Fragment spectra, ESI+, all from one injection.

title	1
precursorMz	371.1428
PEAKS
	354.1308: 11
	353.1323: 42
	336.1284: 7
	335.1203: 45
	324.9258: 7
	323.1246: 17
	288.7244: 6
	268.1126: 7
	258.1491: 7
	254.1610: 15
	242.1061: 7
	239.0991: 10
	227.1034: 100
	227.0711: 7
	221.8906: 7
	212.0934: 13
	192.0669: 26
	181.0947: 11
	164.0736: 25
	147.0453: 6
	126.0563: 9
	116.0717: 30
Losses from the precursor: H2O to 353.1323, 2 H2O to 335.1203, C5H8O4 to 239.0991. No confident formula. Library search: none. Observed at 39 s.

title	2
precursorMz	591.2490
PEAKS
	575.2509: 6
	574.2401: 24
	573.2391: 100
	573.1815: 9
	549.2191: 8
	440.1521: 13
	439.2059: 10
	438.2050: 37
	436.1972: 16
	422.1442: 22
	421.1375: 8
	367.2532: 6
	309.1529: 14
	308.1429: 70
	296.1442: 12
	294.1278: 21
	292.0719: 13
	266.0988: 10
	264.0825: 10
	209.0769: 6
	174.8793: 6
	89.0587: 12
Likely formula C33H35FN2O7 ([M+H]+, ion C33H36FN2O7+). Estimated probability 0.73. Observed at 277 s.
Annotated peaks: 573.2391 = C33H34FN2O6+ (H2O lost) | 422.1442 = C23H22N2O6+• | 309.1529 = C20H20FNO+• | 264.0825 = C17H11FNO+

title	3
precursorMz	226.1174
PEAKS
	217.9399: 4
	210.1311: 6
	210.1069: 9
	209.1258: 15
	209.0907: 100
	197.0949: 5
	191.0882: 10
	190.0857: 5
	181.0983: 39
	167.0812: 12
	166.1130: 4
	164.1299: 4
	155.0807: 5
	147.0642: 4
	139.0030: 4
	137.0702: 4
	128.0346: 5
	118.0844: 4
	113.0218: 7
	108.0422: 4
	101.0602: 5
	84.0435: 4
Losses from the precursor: NH3 to 209.0907. Low-mass fragments fit 101.0602 C5H9O2+. No confident formula. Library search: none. Observed at 31 s.

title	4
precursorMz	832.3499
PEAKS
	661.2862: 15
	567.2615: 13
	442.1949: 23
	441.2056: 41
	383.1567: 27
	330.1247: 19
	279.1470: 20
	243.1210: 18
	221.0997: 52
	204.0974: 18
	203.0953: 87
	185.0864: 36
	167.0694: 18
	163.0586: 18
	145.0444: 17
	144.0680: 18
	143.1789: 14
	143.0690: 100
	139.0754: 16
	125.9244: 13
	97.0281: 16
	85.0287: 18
Low-mass fragments fit 143.1789 C10H23+, 85.0287 C4H5O2+. No confident formula. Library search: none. Observed at 132 s.

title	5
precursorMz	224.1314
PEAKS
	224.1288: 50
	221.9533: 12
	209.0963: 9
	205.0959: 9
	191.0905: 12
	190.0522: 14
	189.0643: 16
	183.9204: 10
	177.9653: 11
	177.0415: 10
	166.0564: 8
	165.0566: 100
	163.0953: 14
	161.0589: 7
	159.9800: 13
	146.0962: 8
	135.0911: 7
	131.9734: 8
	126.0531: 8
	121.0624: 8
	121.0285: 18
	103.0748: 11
Losses from the precursor: C3H9N to 165.0566. No confident formula. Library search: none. Observed at 56 s.

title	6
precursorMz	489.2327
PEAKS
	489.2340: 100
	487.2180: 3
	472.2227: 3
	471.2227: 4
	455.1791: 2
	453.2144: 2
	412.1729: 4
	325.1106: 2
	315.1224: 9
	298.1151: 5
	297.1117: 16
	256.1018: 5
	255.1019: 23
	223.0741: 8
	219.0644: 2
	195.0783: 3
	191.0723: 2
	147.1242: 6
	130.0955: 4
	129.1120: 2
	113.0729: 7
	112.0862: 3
Losses from the precursor: H2O to 471.2227. Low-mass fragments fit 147.1242 C5H15N4O+, 112.0862 C5H10N3+. No confident formula. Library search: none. Observed at 173 s.

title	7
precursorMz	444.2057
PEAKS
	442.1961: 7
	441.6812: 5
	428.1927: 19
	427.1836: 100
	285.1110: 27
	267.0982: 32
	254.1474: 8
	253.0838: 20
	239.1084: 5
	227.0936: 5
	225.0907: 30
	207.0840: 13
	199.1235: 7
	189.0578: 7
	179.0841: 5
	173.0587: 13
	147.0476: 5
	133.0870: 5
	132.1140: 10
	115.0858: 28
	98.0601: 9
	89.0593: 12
Low-mass fragments fit 115.0858 C5H11N2O+, 98.0601 C5H8NO+, 89.0593 C4H9O2+. No confident formula. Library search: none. Observed at 193 s.

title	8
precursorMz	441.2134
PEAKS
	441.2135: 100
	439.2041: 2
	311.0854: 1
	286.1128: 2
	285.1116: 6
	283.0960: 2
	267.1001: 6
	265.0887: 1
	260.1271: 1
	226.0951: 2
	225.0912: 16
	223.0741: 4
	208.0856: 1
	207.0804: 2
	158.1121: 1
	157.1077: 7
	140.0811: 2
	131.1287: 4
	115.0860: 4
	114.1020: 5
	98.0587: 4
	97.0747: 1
Low-mass fragments fit 157.1077 C6H13N4O+, 140.0811 C6H10N3O+, 131.1287 C5H15N4+, 115.0860 C5H11N2O+, 114.1020 C5H12N3+. Ranked ion formulas (unconfirmed): C23H29N4O5+ 0.28. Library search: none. Observed at 187 s.

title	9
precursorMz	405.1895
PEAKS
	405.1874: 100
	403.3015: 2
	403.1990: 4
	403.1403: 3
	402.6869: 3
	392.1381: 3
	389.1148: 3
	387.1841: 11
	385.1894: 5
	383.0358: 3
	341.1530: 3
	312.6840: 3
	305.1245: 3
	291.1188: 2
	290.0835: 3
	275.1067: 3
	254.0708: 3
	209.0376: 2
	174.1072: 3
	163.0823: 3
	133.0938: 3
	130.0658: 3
The ion is C20H30NaO7+. This ion alone may not settle the call. Observed at 160 s.

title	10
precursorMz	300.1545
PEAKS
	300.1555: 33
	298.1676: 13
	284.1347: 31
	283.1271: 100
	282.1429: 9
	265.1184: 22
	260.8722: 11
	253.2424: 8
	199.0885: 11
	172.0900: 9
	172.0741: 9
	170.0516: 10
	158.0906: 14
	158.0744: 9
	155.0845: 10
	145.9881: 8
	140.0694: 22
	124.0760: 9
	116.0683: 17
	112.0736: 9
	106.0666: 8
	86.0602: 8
Losses from the precursor: NH3 to 283.1271. Ranked ion formulas (unconfirmed): C13H22N3O5+ 0.87. Top candidate: [M+H]+ of C13H21N3O5. If C13H22N3O5+: fragments: 283.1271 C13H19N2O5+, 282.1429 C13H20N3O4+, 265.1184 C13H17N2O4+, 155.0845 C12H11+, 140.0694 C7H10NO2+, 124.0760 C7H10NO+, 86.0602 C4H8NO+. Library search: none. Observed at 31 s.

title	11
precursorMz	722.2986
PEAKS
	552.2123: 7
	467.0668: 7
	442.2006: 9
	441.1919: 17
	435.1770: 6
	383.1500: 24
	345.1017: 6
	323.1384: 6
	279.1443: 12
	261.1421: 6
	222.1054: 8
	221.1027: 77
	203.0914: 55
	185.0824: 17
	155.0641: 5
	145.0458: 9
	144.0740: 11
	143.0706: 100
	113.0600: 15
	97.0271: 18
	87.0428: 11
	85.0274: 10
Low-mass fragments fit 143.0706 C7H11O3+, 113.0600 C6H9O2+, 85.0274 C4H5O2+. No confident formula. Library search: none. Observed at 126 s.

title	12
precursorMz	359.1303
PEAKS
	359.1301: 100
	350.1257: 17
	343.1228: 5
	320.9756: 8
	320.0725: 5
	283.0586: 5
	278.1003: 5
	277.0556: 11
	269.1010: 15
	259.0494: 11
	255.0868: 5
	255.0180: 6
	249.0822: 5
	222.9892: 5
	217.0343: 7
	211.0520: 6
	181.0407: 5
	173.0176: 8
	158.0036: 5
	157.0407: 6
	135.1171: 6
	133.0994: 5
Low-mass fragments fit 135.1171 C10H15+. No confident formula. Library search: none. Observed at 115 s.

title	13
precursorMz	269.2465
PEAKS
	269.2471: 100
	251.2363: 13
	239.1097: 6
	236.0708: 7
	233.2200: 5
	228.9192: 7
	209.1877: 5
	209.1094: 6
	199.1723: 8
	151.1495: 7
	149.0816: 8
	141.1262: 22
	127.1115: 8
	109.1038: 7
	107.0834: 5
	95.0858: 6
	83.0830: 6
The ion is C17H33O2+. A better scan would help confirm this. Observed at 403 s.

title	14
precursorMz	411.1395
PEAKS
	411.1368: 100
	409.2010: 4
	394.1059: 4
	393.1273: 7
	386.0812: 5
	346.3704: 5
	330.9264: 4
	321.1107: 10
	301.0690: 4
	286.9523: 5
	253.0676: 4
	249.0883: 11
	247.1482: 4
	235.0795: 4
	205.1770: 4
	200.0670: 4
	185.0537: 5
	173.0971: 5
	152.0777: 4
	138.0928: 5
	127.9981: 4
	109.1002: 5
Losses from the precursor: H2O to 393.1273. Low-mass fragments fit 109.1002 C8H13+. No confident formula. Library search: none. Observed at 49 s.

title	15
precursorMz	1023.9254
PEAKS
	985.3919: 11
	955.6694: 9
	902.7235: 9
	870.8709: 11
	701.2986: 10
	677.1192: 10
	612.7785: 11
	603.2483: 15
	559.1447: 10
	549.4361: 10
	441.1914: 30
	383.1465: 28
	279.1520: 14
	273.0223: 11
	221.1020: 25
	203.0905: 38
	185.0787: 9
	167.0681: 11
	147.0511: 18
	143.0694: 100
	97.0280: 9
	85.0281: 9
Tentatively the lipid HexCer 56:2;O2 (C62H119NO8, [M+NH4]+). Observed at 134 s.

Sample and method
Sample origin: Homo sapiens
Instrument: maXis impact HD
Extract: 90% ethanol-water
Method: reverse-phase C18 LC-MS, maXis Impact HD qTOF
Material: stool (fecal swab)
Data set: American Gut Phase 1 - Metabolomics
